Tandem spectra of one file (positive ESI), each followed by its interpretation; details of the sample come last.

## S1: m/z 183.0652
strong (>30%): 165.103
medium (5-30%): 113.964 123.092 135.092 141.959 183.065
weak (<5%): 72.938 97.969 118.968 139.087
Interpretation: The ion is C9H11O4+. This ion alone may not settle the call. Retention time: 695 s.

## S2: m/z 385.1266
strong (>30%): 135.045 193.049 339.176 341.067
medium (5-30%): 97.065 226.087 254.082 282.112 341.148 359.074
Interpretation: Small ions: 97.065 C6H9O+. Retention time: 703 s.

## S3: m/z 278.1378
strong (>30%): 236.129 [C13H18NO3+ (C2H2O lost)] 278.141 [C15H20NO4+ precursor]
medium (5-30%): 81.034 [C5H5O+] 81.071 [C6H9+] 115.964 121.102 [C9H13+] 190.087 [C11H12NO2+ (C4H8O2 lost)] 213.970 232.134 [C14H18NO2+ (CH2O2 lost)] 260.128
Interpretation: Best ion formula, uncertain: C15H20NO4+. Estimated probability 0.59. Retention time: 700 s.

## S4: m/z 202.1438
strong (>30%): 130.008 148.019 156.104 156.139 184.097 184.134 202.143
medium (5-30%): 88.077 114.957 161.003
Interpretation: C10H20NO3+; most likely C10H19NO3 as [M+H]+. No structure assigned. Retention time: 696 s.

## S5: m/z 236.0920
strong (>30%): 82.066 [C5H8N+] 95.050 [C6H7O+] 110.061 [C6H8NO+] 127.076 [C7H11O2+] 148.113 [C10H14N+ (C2O4 lost)] 152.071 [C8H10NO2+ (C4H4O2 lost)] 195.115 208.134
medium (5-30%): 155.071 [C8H11O3+ (C4H3NO lost)] 236.093 [C12H14NO4+ precursor]
Interpretation: Best ion formula, uncertain: C12H14NO4+. Estimated probability 0.82. Retention time: 692 s.

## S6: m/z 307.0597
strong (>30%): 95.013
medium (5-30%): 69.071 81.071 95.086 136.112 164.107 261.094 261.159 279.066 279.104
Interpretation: Formula candidates: C18H11O5+, score 0.55; C10H15N2O7S+, score 0.36. If C18H11O5+: peaks explained: 279.066 C17H11O4+, 95.013 C5H3O2+. Retention time: 699 s.

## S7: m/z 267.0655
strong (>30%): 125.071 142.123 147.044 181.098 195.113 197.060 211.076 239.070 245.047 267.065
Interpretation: No annotation. Retention time: 698 s.

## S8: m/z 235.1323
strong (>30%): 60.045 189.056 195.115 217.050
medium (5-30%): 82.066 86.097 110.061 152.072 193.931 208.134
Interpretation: Small ions: 86.097 C5H12N+, 82.066 C5H8N+, 60.045 C2H6NO+. Possible markers: 86.097 (leucine or isoleucine immonium). Retention time: 695 s.

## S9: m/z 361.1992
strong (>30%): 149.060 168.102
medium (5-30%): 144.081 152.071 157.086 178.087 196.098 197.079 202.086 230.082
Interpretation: Small ions: 144.081 C10H10N+. Retention time: 704 s.

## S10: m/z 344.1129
strong (>30%): 228.103 [C14H14NO2+] 256.061 [C14H10NO4+ (C4H8O2 lost)] 302.139
medium (5-30%): 136.076 [C8H10NO+] 182.097 [C13H12N+] 210.092 [C14H12NO+] 257.066 284.092 [C16H14NO4+ (C2H4O2 lost)] 298.145 326.141
Interpretation: Best ion formula, uncertain: C18H18NO6+. Estimated probability 0.73. Retention time: 700 s.

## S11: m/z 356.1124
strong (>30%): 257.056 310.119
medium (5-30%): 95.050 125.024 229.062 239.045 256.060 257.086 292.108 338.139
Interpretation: Small ions: 125.024 C6H5O3+, 95.050 C6H7O+. Retention time: 701 s.

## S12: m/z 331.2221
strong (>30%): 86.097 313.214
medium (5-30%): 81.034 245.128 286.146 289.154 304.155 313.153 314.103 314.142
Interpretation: Losses from the precursor: H2O to 313.214. Formula candidates: C16H31N2O5+, score 0.90. The first would be C16H30N2O5 as [M+H]+. If C16H31N2O5+: assigned ions: 313.214 C16H29N2O4+, 86.097 C5H12N+, 81.034 C5H5O+. Retention time: 699 s.

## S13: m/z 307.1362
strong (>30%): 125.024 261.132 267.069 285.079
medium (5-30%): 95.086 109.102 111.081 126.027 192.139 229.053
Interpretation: Losses from the precursor: CH2O2 to 261.132. Small ions: 125.024 C6H5O3+, 111.081 C7H11O+, 109.102 C8H13+, 95.086 C7H11+. Retention time: 694 s.

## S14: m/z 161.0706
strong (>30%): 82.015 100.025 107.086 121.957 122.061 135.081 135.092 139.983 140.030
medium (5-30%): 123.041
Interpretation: Small ions: 122.061 C7H8NO+. Retention time: 704 s.

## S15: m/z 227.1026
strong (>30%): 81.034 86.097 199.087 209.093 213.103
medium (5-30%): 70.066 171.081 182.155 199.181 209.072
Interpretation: Best ion formula, uncertain: C10H15N2O4+. This scan alone may not settle the call. Retention time: 691 s.

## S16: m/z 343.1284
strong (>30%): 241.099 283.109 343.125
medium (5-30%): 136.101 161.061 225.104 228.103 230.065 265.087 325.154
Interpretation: Losses from the precursor: C2H4O2 to 283.109. Formula candidates: C18H19N2O5+, score 0.91. The first would be C18H18N2O5 as [M+H]+. If C18H19N2O5+: fragment formulas: 283.109 C16H15N2O3+, 265.087 C17H13O3+, 241.099 C14H13N2O2+, 228.103 C14H14NO2+, 225.104 C14H13N2O+, 161.061 C10H9O2+. Retention time: 693 s.

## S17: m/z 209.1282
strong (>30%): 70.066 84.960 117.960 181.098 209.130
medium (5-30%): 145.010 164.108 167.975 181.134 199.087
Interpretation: Best ion formula, uncertain: C11H17N2O2+. Retention time: 703 s.

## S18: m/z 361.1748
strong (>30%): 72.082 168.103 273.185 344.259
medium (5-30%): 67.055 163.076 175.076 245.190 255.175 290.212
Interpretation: Small ions: 72.082 C4H10N+, 67.055 C5H7+. Retention time: 693 s.

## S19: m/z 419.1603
strong (>30%): 57.071 [C4H9+] 71.086 [C5H11+] 147.045 [C9H7O2+] 149.024 [C8H5O3+] 165.055 [C9H9O3+] 226.088 [C14H12NO2+] 232.135 [C14H18NO2+] 260.129 [C15H18NO3+] 373.156 [C23H21N2O3+ (CH2O2 lost)]
medium (5-30%): 149.060 [C9H9O2+]
Interpretation: Best ion formula, uncertain: C24H23N2O5+. Estimated probability 0.81. Retention time: 694 s.

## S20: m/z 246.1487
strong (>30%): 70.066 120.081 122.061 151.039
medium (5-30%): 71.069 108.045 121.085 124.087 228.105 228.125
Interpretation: C15H20NO2+; most likely C15H19NO2 as [M+H]+. No structure assigned. Retention time: 700 s.

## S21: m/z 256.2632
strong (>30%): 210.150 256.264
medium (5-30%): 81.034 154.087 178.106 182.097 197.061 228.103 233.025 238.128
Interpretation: Unassigned. Retention time: 699 s.

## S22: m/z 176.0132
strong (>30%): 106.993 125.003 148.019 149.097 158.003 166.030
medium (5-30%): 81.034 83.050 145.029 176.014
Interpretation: Losses from the precursor: H2O to 158.003, CO to 148.019. Small ions: 83.050 C5H7O+, 81.034 C5H5O+. Retention time: 699 s.

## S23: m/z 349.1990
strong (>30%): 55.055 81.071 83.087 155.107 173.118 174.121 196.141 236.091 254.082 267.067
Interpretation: Small ions: 173.118 C9H17O3+, 83.087 C6H11+, 81.071 C6H9+, 55.055 C4H7+. Retention time: 693 s.

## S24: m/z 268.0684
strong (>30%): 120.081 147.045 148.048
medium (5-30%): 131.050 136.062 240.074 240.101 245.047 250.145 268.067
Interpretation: Losses from the precursor: CO to 240.074. Small ions: 120.081 C8H10N+. Possible markers: 120.081 (phenylalanine immonium). Retention time: 701 s.

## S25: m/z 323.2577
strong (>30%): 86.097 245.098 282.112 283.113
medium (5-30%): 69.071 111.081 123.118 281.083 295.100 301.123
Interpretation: Small ions: 123.118 C9H15+, 111.081 C7H11O+, 86.097 C5H12N+, 69.071 C5H9+. Possible markers: 86.097 (leucine or isoleucine immonium). Retention time: 690 s.

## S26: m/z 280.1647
strong (>30%): 135.044 [C8H7O2+] 195.113 [C10H15N2O2+ (C4H7NO lost)] 234.162 280.167 [C14H22N3O3+ precursor]
medium (5-30%): 86.097 [C5H12N+] 123.092 [C7H11N2+] 149.071 [C8H9N2O+] 167.082 [C8H11N2O2+] 177.103 [C10H13N2O+] 227.082
Interpretation: Best ion formula, uncertain: C14H22N3O3+. Estimated probability 0.63. Retention time: 700 s.

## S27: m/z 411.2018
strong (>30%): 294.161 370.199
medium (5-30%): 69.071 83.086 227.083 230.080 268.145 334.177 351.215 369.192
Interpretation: Small ions: 83.086 C6H11+, 69.071 C5H9+. Retention time: 697 s.

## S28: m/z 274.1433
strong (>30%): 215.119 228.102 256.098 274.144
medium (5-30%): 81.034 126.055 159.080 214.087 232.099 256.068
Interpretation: Losses from the precursor: C3H6 to 232.099, C2H6O to 228.102. Small ions: 126.055 C6H8NO2+, 81.034 C5H5O+. Retention time: 699 s.

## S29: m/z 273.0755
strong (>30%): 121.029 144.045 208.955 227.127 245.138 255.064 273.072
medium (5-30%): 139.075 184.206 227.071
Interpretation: Losses from the precursor: CH2O2 to 227.071. Retention time: 700 s.

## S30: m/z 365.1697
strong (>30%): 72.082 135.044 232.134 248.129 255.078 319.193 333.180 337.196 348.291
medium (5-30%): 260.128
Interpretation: Small ions: 72.082 C4H10N+. Retention time: 697 s.

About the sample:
Source given for the study: cereal vinegar sediment (food)
Mass spectrometer: Q Exactive HF-X
Preparation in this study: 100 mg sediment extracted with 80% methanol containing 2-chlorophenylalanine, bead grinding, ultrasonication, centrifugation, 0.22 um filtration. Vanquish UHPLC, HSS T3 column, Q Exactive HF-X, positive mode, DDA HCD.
Run details: extract: 80% methanol; material: cereal vinegar sediment; method: positive mode, HSS T3, Q Exactive HF-X
Title: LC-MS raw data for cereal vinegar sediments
Tags: cereal vinegar sediment, LC-MS
Repository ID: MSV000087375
